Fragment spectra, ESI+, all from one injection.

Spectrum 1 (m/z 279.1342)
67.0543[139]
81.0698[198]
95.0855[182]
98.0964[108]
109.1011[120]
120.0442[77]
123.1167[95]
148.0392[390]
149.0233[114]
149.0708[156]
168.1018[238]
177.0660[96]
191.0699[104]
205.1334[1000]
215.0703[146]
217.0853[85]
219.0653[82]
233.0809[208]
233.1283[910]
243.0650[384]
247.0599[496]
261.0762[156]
Best ion formula, uncertain: C14H19N2O4+. tR 193 s.
Assigned peaks: 233.1283: C13H17N2O2+ loss of CH2O2; 233.0809: C13H13O4+ loss of CH6N2; 219.0653: C12H11O4+ loss of C2H8N2; 217.0853: C13H13O3+ loss of CH6N2O; 215.0703: C13H11O3+ loss of CH8N2O; 205.1334: C12H17N2O+ loss of C2H2O3; 191.0699: C11H11O3+ loss of C3H8N2O; 177.0660: C9H9N2O2+ loss of C5H10O2; 168.1018: C9H14NO2+ loss of C5H5NO2; 149.0708: C8H9N2O+ loss of C6H10O3; 149.0233: C8H5O3+ loss of C6H14N2O; 148.0392: C8H6NO2+ loss of C6H13NO2; 123.1167: C9H15+ loss of C5H4N2O4; 120.0442: C7H6NO+ loss of C7H13NO3; 109.1011: C8H13+ loss of C6H6N2O4; 98.0964: C6H12N+ loss of C8H7NO4; 95.0855: C7H11+ loss of C7H8N2O4; 81.0698: C6H9+ loss of C8H10N2O4; 67.0543: C5H7+

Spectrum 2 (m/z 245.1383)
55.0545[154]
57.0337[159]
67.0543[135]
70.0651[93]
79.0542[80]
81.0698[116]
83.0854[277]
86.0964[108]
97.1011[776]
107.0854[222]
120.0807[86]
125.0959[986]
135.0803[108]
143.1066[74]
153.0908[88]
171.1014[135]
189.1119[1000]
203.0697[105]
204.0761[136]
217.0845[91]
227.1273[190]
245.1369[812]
Precursor loses H2O to 227.1273, C6H10O5 to 83.0854. Low-mass fragments fit 171.1014 C9H15O3+, 153.0908 C9H13O2+, 143.1066 C8H15O2+, 125.0959 C8H13O+, 120.0807 C8H10N+, 107.0854 C8H11+, 97.1011 C7H13+, 86.0964 C5H12N+, 83.0854 C6H11+, 81.0698 C6H9+, 79.0542 C6H7+, 70.0651 C4H8N+, 67.0543 C5H7+, 57.0337 C3H5O+, 55.0545 C4H7+. tR 194 s.

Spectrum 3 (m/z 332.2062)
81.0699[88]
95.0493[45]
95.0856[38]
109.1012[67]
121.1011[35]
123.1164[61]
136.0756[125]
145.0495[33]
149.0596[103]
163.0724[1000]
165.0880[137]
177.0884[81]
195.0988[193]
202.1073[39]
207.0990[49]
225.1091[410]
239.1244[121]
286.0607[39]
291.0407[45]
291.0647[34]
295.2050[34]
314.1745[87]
Composition C16H30NO6+; not identified further. A better scan would help confirm this. Much of the strong signal is not assigned to this ion. tR 198 s.

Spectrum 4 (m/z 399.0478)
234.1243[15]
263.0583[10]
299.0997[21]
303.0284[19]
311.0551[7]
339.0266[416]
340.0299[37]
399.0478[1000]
Likely formula C15H18Cl2N2O5 ([M+Na]+, ion C15H18Cl2N2NaO5+). Another ion of the same compound would help confirm this. tR 196 s.
Assigned peaks: 399.0478: C15H18Cl2N2NaO5+ (precursor); 339.0266: C13H14Cl2N2NaO3+ loss of C2H4O2; 299.0997: C14H16N2NaO4+ loss of CH2Cl2O

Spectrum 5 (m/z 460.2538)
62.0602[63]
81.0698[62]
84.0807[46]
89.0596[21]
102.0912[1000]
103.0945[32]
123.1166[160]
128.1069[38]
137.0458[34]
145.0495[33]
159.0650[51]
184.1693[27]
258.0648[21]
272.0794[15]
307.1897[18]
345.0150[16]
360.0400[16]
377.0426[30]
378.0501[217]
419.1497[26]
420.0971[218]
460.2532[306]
Likely formula C22H37NO9 ([M+H]+, ion C22H38NO9+). A better scan would help confirm this. tR 199 s.
Assigned peaks: 460.2532: C22H38NO9+ (precursor); 159.0650: C7H11O4+; 123.1166: C9H15+; 102.0912: C5H12NO+; 84.0807: C5H10N+; 81.0698: C6H9+; 62.0602: C2H8NO+
Candidates for C22H37NO9 [M+H]+, with the chance of each: 0.13 COC(=O)CCC(=O)OCCOC(=O)CCC(=O)OCCN1C(C)(C)CC(O)CC1(C)C (in silico); 0.87 other

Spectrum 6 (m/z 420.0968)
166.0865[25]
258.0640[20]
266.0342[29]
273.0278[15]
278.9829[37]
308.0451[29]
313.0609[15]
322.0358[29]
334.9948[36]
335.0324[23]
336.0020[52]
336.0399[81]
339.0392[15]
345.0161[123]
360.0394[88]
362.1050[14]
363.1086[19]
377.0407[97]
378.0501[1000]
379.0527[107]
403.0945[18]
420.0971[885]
Probably not a sample metabolite as such: iron adduct ion, FeC18H24N2O6+. tR 198 s.

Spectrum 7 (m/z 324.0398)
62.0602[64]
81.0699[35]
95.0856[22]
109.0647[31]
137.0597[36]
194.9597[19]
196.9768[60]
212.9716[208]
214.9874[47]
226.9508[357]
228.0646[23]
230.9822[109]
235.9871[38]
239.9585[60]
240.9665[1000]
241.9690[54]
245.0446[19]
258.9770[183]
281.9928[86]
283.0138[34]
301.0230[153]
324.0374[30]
Low-mass fragments fit 62.0602 C2H8NO+. Tentative formulas, best first: C12H16Cl2NO5+ 0.18. tR 196 s.

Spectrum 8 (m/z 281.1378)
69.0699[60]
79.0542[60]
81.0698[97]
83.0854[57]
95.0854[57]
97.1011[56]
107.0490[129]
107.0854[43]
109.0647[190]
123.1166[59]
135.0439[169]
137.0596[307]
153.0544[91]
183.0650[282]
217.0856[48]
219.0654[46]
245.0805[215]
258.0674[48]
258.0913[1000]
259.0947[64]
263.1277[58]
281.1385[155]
Composition C15H21O5+; not identified further. tR 197 s.

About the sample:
Species: Alternaria
Instrument: Q Exactive
Sample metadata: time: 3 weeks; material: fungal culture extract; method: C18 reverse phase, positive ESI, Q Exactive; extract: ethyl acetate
Dataset: Chemical and Genetic Fungal Diversity
Repository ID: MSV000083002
